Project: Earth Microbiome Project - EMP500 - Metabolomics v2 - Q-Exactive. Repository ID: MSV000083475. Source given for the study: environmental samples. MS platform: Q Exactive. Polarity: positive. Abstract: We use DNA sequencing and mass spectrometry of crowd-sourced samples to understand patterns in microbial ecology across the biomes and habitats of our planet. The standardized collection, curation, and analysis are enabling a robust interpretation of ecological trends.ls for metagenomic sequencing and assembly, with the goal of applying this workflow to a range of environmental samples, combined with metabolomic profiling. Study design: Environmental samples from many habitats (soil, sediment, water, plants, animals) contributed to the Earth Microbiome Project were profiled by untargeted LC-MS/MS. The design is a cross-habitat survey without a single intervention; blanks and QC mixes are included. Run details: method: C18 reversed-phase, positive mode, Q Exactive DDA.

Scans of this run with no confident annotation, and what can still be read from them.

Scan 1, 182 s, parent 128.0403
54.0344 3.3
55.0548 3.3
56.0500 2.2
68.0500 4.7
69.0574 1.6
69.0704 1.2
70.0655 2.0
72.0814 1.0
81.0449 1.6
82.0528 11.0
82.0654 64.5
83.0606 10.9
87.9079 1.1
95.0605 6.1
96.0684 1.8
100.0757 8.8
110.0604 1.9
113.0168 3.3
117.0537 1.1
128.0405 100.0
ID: Fragments with one fitting formula: 95.0605 C5H7N2+, 83.0606 C4H7N2+, 82.0654 C5H8N+, 68.0500 C4H6N+. No formula scored well. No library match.

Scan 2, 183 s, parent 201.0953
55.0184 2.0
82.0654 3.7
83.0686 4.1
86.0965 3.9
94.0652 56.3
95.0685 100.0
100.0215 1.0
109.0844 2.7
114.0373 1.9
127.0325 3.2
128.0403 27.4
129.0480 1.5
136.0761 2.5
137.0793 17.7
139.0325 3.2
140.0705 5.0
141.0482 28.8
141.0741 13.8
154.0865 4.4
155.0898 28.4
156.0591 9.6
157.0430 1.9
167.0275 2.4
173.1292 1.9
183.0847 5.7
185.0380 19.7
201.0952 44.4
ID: The ion is C9H14NO4+. The selected precursor is its M+1 isotope peak.

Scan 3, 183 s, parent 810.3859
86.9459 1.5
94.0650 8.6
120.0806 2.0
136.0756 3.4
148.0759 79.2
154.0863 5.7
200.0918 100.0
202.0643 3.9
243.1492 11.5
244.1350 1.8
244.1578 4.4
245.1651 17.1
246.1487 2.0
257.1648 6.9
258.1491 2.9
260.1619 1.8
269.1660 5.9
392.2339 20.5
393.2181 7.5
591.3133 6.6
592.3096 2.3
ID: Fragments with one fitting formula: 154.0863 C8H12NO2+, 94.0650 C6H8N+. No formula scored well. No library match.

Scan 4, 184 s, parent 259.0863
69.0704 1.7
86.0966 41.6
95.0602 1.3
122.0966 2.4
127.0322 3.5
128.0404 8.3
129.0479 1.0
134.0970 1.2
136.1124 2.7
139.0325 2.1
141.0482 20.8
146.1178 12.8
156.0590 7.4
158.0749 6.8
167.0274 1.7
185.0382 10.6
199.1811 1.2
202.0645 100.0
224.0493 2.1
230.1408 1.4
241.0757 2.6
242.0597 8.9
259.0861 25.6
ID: Best ion formula, uncertain: C17H11N2O+. May be an in-source fragment. Confidence 0.75.
Annotated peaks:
- 259.0861 = C17H11N2O+ precursor
- 202.0645 = C15H8N+ (loss of C2H3NO)

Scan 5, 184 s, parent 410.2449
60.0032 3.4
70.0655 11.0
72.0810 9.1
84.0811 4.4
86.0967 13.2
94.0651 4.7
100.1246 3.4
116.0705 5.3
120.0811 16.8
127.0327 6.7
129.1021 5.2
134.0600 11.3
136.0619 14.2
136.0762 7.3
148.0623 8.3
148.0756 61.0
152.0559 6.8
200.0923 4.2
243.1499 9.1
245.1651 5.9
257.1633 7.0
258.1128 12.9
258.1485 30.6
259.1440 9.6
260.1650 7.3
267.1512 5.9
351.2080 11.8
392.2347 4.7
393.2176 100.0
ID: Neutral losses: NH3 to 393.2176. Formula candidates: C24H32N3O3+ (76% of fragment height). If right, neutral C24H31N3O3, [M+H]+. Assuming C24H32N3O3+: main product ions: 393.2176 C24H29N2O3+, 260.1650 C16H22NO2+, 259.1440 C15H19N2O2+, 258.1485 C16H20NO2+, 258.1128 C15H16NO3+, 245.1651 C15H21N2O+, 243.1499 C15H19N2O+, 148.0756 C9H10NO+, 136.0762 C8H10NO+, 134.0600 C8H8NO+, 129.1021 C6H13N2O+, 120.0811 C8H10N+, 116.0705 C5H10NO2+, 94.0651 C6H8N+, 86.0967 C5H12N+, 84.0811 C5H10N+, 72.0810 C4H10N+, 70.0655 C4H8N+. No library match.

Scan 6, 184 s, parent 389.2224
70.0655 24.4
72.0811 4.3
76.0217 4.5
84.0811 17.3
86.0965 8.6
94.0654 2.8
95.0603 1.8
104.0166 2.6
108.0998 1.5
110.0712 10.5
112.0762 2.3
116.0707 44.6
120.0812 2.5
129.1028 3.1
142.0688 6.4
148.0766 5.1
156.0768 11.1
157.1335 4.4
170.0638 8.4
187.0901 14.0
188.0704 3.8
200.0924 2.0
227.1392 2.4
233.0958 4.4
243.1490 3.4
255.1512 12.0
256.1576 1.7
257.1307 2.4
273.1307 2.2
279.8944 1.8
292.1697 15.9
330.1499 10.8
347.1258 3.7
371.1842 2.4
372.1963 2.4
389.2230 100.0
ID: Neutral losses: C3H9N to 330.1499. Formula candidates: C25H29N2O2+ (59% of fragment height); C17H33N4O4S+ (82% of fragment height). If right, neutral C25H28N2O2, [M+H]+. Assuming C25H29N2O2+: peaks explained: 372.1963 C25H26NO2+, 330.1499 C22H20NO2+, 292.1697 C20H22NO+, 243.1490 C15H19N2O+, 233.0958 C17H13O+, 188.0704 C11H10NO2+, 157.1335 C8H17N2O+, 148.0766 C9H10NO+, 129.1028 C6H13N2O+, 120.0812 C8H10N+, 116.0707 C5H10NO2+, 94.0654 C6H8N+, 86.0965 C5H12N+, 84.0811 C5H10N+, 72.0811 C4H10N+, 70.0655 C4H8N+. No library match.

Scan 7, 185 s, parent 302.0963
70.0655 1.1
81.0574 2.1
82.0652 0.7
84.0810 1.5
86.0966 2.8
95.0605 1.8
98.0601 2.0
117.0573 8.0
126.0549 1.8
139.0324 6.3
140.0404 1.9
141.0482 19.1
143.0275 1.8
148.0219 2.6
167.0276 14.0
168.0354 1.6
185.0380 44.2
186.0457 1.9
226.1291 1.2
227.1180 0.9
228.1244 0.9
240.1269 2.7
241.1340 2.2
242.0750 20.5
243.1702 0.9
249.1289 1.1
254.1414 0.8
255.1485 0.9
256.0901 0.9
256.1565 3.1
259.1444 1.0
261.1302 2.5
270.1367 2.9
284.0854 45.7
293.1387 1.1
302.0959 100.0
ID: Neutral losses: H2O to 284.0854, C2H4O2 to 242.0750. Formula candidates: C15H16N3O2S+ (84% of fragment height). If right, neutral C15H15N3O2S, [M+H]+. Assuming C15H16N3O2S+: fragments: 284.0854 C15H14N3OS+, 242.0750 C13H12N3S+, 185.0380 C7H9N2O2S+, 167.0276 C7H7N2OS+, 148.0219 C8H6NS+, 141.0482 C6H9N2S+, 139.0324 C6H7N2S+, 98.0601 C5H8NO+. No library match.

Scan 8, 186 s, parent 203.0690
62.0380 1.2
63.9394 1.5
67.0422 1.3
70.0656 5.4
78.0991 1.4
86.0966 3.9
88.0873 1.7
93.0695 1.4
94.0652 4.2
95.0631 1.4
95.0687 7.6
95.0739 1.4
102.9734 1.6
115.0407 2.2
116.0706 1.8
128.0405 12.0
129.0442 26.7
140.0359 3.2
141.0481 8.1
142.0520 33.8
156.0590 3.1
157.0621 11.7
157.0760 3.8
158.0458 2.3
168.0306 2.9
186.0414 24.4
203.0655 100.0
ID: Neutral losses: NH3 to 186.0414. Fragments with one fitting formula: 158.0458 C7H4N5+, 157.0760 C10H9N2+, 94.0652 C6H8N+, 86.0966 C5H12N+, 70.0656 C4H8N+. No formula scored well. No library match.

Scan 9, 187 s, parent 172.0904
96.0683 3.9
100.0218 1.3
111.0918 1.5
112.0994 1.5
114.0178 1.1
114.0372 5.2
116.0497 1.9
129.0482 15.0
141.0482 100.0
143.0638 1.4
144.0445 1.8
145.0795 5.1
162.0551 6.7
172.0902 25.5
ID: C7H14N3S+; most likely C7H13N3S as [M+H]+. No structure assigned. Confidence 0.81.
Annotated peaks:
- 172.0902 = C7H14N3S+ precursor
- 145.0795 = C6H13N2S+ (loss of HCN)
- 141.0482 = C6H9N2S+ (loss of CH5N)
- 129.0482 = C5H9N2S+ (loss of C2H5N)
- 114.0372 = C5H8NS+ (loss of C2H6N2)

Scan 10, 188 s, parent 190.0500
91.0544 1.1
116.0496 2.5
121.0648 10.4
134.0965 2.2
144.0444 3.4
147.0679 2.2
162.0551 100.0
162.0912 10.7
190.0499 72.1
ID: Tentatively Kynurenic acid, O=C(O)c1cc(=O)c2ccccc2[nH]1 (C10H7NO3, [M+H]+). Class: Quinolines and derivatives. Confidence 0.53.
Annotated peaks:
- 190.0499 = C10H8NO3+ precursor
- 162.0551 = C9H8NO2+ (loss of CO)
Structure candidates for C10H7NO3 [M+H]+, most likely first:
- Kynurenic acid, O=C(O)c1cc(=O)c2ccccc2[nH]1, p=0.53
- 8-hydroxy-2-quinolinecarboxylic acid, O=C(O)c1ccc2cccc(O)c2n1, p=0.07
- something else, p=0.40

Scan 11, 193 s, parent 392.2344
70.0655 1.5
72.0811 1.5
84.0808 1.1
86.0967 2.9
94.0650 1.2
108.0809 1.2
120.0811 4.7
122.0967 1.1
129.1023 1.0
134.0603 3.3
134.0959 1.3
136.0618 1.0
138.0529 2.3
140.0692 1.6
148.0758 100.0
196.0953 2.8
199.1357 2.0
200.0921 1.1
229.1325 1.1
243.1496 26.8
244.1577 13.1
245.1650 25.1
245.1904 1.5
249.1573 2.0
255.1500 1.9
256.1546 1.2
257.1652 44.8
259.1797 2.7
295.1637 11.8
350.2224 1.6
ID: Formula candidates: C24H30N3O2+ (80% of fragment height). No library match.

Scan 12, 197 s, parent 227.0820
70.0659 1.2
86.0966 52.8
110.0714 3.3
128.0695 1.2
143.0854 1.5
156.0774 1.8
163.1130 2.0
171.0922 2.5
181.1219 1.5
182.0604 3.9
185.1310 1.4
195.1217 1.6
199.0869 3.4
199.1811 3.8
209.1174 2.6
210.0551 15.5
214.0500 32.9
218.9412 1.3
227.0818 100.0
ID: Best ion formula, uncertain: C13H11N2O2+. This scan alone may not settle the call.

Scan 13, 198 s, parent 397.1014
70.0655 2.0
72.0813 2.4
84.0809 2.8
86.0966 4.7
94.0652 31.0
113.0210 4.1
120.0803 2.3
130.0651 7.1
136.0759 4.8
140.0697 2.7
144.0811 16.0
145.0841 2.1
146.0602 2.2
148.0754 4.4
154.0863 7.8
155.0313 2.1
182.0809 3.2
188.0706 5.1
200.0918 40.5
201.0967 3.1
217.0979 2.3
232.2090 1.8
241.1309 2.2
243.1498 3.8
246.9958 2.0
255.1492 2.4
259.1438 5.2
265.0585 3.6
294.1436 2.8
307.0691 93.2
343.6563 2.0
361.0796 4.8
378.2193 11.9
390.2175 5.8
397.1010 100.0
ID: Fragments with one fitting formula: 154.0863 C8H12NO2+, 144.0811 C10H10N+, 136.0759 C8H10NO+, 130.0651 C9H8N+, 94.0652 C6H8N+, 86.0966 C5H12N+. Formula candidates: C13H22N2O10P+ (75% of fragment height). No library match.

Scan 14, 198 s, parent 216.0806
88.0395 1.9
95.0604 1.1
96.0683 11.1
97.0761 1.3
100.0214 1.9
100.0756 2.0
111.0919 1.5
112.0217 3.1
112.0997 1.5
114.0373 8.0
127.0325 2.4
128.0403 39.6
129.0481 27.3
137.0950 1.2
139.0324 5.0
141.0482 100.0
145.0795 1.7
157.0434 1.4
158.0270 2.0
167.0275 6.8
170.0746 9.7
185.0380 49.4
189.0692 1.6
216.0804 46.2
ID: Tentatively Ovothiol B, CNC(Cc1c(S)ncn1C)C(=O)O (C8H13N3O2S, [M+H]+). Confidence 0.56.
Annotated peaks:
- 216.0804 = C8H14N3O2S+ precursor
- 185.0380 = C7H9N2O2S+ (loss of CH5N)
- 170.0746 = C7H12N3S+ (loss of CH2O2)
- 167.0275 = C7H7N2OS+ (loss of CH7NO)
- 141.0482 = C6H9N2S+ (loss of C2H5NO2)
- 139.0324 = C6H7N2S+ (loss of C2H7NO2)
- 129.0481 = C5H9N2S+ (loss of C3H5NO2)
- 114.0373 = C5H8NS+
Structure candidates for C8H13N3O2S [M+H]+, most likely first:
- Ovothiol B, CNC(Cc1c(S)ncn1C)C(=O)O, p=0.56
- something else, p=0.44

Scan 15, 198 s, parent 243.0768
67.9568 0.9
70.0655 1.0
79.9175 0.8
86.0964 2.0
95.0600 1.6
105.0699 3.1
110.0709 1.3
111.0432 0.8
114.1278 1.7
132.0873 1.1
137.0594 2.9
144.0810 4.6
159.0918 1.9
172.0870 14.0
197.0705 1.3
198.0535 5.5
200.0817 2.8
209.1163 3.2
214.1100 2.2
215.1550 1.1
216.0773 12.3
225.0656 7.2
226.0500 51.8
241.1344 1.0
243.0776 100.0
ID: C13H11N2O3+; most likely C13H10N2O3 as [M+H]+. No structure assigned. This scan alone may not settle the call. Confidence 0.88.
Annotated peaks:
- 243.0776 = C13H11N2O3+ precursor
- 226.0500 = C13H8NO3+ (loss of NH3)
- 225.0656 = C13H9N2O2+ (loss of H2O)
- 144.0810 = C10H10N+ (loss of C3HNO3)

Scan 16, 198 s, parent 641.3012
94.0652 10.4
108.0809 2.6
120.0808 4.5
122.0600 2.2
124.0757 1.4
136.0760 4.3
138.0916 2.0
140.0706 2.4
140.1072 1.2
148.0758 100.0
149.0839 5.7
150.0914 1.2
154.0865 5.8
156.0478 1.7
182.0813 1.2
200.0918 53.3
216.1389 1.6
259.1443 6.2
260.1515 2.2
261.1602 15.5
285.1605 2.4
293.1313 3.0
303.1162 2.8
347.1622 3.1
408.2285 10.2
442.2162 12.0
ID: Fragments with one fitting formula: 154.0865 C8H12NO2+, 94.0652 C6H8N+. No formula scored well. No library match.
